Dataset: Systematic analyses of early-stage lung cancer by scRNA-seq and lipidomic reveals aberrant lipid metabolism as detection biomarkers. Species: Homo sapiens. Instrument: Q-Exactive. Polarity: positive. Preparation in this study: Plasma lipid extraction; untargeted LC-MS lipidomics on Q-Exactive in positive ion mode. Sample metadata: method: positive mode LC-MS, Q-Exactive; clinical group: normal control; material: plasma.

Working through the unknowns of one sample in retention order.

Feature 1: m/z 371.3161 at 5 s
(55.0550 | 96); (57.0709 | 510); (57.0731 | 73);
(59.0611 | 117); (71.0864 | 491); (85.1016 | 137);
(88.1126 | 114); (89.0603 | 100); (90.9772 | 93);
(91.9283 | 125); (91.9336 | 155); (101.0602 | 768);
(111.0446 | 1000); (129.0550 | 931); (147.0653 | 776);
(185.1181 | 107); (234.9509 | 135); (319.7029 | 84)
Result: [M+H]+ of C22H42O4; probably Di(2-ethylhexyl) adipate, CCCCC(CC)COC(=O)CCCCC(=O)OCC(CC)CCCC or a near isomer. Class: Fatty Acyls. (p = 0.87).
Assigned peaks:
55.0550 = C4H7+
57.0709 = C4H9+
71.0864 = C5H11+
85.1016 = C6H13+
101.0602 = C5H9O2+
111.0446 = C6H7O2+
129.0550 = C6H9O3+
147.0653 = C6H11O4+
185.1181 = C10H17O3+
Possible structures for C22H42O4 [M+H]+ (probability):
Di(2-ethylhexyl) adipate, CCCCC(CC)COC(=O)CCCCC(=O)OCC(CC)CCCC: 0.43
none of these: 0.57

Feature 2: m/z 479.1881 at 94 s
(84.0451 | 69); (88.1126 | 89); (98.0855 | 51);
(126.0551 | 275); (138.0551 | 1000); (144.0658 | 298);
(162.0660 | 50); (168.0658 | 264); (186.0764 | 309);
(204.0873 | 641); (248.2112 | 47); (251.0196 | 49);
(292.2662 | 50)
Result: [M+H-H2O]+ of C19H32N2O13; probably (NAG)(NAM)-None, CC(=O)NC1C(OC2C(CO)OC(O)C(NC(C)=O)C2OC(C)C(=O)O)OC(CO)C(O)C1O or a near isomer. Class: Organooxygen compounds. (p = 0.81).
Assigned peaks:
84.0451 = C4H6NO+
88.1126 = C5H14N+
126.0551 = C6H8NO2+
138.0551 = C7H8NO2+
144.0658 = C6H10NO3+
168.0658 = C8H10NO3+
186.0764 = C8H12NO4+
204.0873 = C8H14NO5+
251.0196 = C11H7O7+
Possible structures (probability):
(NAG)(NAM)-None, CC(=O)NC1C(OC2C(CO)OC(O)C(NC(C)=O)C2OC(C)C(=O)O)OC(CO)C(O)C1O as [M+H-H2O]+: 0.48
(NAG)(anNAM)-None, CC(=O)NC1C(OC2C3COC(O3)C(NC(C)=O)C2OC(C)C(=O)O)OC(CO)C(O)C1O as [M+H]+: 0.07
beta-MurNAc-(1->4)-GlcpNAc, CC(=O)NC1C(O)OC(CO)C(OC2OC(CO)C(O)C(OC(C)C(=O)O)C2NC(C)=O)C1O as [M+H-H2O]+: 0.07
CC(=O)NC1C(OC(=O)C(C)OC2C(O)C(CO)OC(O)C2NC(C)=O)OC(CO)C(O)C1O as [M+H-H2O]+: 0.03
none of these: 0.35

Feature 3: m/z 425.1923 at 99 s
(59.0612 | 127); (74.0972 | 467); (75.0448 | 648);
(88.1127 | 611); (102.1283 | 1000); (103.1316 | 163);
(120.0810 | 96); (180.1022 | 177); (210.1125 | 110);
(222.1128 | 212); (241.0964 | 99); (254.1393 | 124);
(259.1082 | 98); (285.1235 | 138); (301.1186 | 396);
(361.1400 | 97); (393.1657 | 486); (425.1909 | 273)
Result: Losses from the precursor: CH4O to 393.1657, C8H13NO5 to 222.1128. Fragments with one fitting formula: 120.0810 C8H10N+, 102.1283 C6H16N+, 88.1127 C5H14N+, 75.0448 C3H7O2+, 74.0972 C4H12N+, 59.0612 C2H7N2+. Tentative formulas, best first: C19H26N6NaO4+ 0.30; C20H29N2O8+ 0.12. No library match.

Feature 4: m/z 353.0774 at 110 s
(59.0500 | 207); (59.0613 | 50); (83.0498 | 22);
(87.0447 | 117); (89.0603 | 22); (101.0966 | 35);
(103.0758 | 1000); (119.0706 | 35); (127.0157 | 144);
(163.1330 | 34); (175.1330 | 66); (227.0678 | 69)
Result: Fragments with one fitting formula: 87.0447 C4H7O2+, 59.0613 C2H7N2+, 59.0500 C3H7O+. Tentative formulas, best first: C13H18N2NaO6S+ 0.08. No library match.

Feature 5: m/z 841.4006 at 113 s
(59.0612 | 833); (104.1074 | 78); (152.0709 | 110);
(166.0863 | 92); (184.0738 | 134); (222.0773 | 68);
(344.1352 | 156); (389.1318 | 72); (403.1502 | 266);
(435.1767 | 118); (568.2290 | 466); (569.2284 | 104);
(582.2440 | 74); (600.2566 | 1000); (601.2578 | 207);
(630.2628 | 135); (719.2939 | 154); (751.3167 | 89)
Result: Fragments with one fitting formula: 104.1074 C5H14NO+, 59.0612 C2H7N2+. No confident formula. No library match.

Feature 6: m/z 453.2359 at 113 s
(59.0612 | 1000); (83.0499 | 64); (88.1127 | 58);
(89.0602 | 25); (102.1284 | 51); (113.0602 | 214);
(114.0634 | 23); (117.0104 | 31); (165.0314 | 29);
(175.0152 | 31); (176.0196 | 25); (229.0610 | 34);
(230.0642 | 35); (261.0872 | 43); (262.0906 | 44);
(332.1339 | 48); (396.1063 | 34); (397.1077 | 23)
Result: Fragments with one fitting formula: 102.1284 C6H16N+, 88.1127 C5H14N+, 59.0612 C2H7N2+. No confident formula. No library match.

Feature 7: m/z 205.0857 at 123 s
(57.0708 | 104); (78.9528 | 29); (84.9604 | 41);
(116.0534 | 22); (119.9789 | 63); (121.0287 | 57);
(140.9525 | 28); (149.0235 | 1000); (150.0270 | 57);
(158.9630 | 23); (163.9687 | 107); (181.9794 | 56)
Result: Tentatively Monobutyl phthalate, CCCCOC(=O)c1ccccc1C(=O)O or a related isomer (C12H14O4, [M+H-H2O]+). Class: Benzene and substituted derivatives. (p = 0.55).
Assigned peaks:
57.0708 = C4H9+
121.0287 = C7H5O2+ (loss of C5H8O)
149.0235 = C8H5O3+ (loss of C4H8)
Possible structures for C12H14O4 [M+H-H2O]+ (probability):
Monobutyl phthalate, CCCCOC(=O)c1ccccc1C(=O)O: 0.21
none of these: 0.79

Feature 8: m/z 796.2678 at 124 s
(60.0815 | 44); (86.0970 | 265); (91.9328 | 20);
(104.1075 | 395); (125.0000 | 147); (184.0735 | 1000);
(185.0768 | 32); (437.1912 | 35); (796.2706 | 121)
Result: Fragments with one fitting formula: 104.1075 C5H14NO+, 86.0970 C5H12N+. No confident formula. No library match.
